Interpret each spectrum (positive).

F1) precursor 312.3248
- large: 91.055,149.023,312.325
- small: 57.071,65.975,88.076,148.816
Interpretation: Tentative composition C20H42NO+. Retention time: 817 s.

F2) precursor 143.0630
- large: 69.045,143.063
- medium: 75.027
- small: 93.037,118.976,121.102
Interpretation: C6H11N2S+; most likely C6H10N2S as [M+H]+. No structure assigned. This scan alone may not settle the call. Estimated probability 0.82. Retention time: 818 s.

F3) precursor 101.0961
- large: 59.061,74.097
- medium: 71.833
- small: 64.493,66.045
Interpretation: Tentative composition C6H13O+. Some main peaks are unassigned, so the spectrum may be mixed. Retention time: 820 s.

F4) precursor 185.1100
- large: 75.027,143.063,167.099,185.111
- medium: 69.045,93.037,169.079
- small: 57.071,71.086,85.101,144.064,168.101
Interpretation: Neutral losses: H2O to 167.099, C3H6 to 143.063. Small ions: 71.086 C5H11+, 69.045 C3H5N2+, 57.071 C4H9+. Retention time: 823 s.

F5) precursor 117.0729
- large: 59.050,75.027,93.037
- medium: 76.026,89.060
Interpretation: Neutral losses: C3H6 to 75.027. Tentative composition C6H13S+. This scan alone may not settle the call. Estimated probability 0.90. Retention time: 825 s.

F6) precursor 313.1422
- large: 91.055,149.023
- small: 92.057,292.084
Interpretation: Fragment formulas: 149.023 C8H5O3+, 91.055 C7H7+. [M+H]+ of C19H20O4; a weak lead is Benzyl butyl phthalate, CCCCOC(=O)c1ccccc1C(=O)OCc1ccccc1 or something close to it. Estimated probability 0.54. Retention time: 828 s.
Possible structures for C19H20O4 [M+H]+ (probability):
- Benzyl butyl phthalate, CCCCOC(=O)c1ccccc1C(=O)OCc1ccccc1, p=0.54
- 1-O-benzyl 2-O-(2-methylpropyl) benzene-1,2-dicarboxylate, CC(C)COC(=O)c1ccccc1C(=O)OCc1ccccc1, p=0.03
- other, p=0.43

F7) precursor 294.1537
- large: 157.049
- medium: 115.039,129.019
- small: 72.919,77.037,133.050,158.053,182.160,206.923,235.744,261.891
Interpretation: [M+NH4]+ of C12H20O7, probably Triethyl citrate, CCOC(=O)CC(O)(CC(=O)OCC)C(=O)OCC. Estimated probability 0.87. Retention time: 828 s.
Possible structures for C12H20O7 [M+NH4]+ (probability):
- Triethyl citrate, CCOC(=O)CC(O)(CC(=O)OCC)C(=O)OCC, p=0.87
- other, p=0.13

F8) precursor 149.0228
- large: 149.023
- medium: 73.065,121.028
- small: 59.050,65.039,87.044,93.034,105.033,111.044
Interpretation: Neutral losses: CO to 121.028. Ion formula C8H5O3+; adduct and structure open. Retention time: 828 s.

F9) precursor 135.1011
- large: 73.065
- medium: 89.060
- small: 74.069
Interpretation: Neutral losses: C2H6O to 89.060. Fragment formulas: 89.060 C4H9O2+, 73.065 C4H9O+. [M+H]+ of C6H14O3, probably 2-(2-Ethoxyethoxy)ethanol, CCOCCOCCO. Estimated probability 0.80. Retention time: 829 s.
Possible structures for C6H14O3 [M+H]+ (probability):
- 2-(2-Ethoxyethoxy)ethanol, CCOCCOCCO, p=0.80
- other, p=0.20

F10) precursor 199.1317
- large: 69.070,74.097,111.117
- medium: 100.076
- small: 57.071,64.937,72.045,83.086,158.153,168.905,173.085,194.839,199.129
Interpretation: Tentative composition C11H19O3+. This scan alone may not settle the call. Estimated probability 0.87. Retention time: 829 s.

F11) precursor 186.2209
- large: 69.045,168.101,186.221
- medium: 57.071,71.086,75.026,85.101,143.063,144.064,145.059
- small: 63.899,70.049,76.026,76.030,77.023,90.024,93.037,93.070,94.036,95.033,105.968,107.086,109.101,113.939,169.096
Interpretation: Ion formula C12H28N+; adduct and structure open. Retention time: 829 s.

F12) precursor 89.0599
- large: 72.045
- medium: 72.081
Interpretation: Tentative composition C4H9O2+. Possibly formed in the source. Some main peaks are unassigned, so the spectrum may be mixed. Retention time: 829 s.

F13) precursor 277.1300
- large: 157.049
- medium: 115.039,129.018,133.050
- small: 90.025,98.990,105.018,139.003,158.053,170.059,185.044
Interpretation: Small ions: 115.039 C5H7O3+, 105.018 C3H5O4+. Retention time: 830 s.

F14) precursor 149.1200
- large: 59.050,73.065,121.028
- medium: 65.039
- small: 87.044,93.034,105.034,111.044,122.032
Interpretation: Unknown. Retention time: 831 s.

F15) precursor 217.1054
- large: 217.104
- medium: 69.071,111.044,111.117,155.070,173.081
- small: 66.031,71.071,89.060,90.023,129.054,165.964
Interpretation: Ranked ion formulas (unconfirmed): C10H17O5+ (score 0.52, explains 81%). Top candidate: [M+H]+ of C10H16O5. Under C10H17O5+: fragments: 173.081 C8H13O4+, 155.070 C8H11O3+, 111.044 C6H7O2+, 69.071 C5H9+. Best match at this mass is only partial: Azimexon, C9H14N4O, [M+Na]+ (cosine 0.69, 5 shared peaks). Retention time: 832 s.

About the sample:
The study covers: Bacteria, Fungi
Instrument: Q Exactive Plus
Preparation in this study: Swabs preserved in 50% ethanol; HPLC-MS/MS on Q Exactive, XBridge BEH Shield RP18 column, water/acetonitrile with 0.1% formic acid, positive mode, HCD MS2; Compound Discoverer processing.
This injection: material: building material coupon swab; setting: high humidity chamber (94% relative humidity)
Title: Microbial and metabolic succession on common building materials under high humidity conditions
Tags: metabolomics, built environment
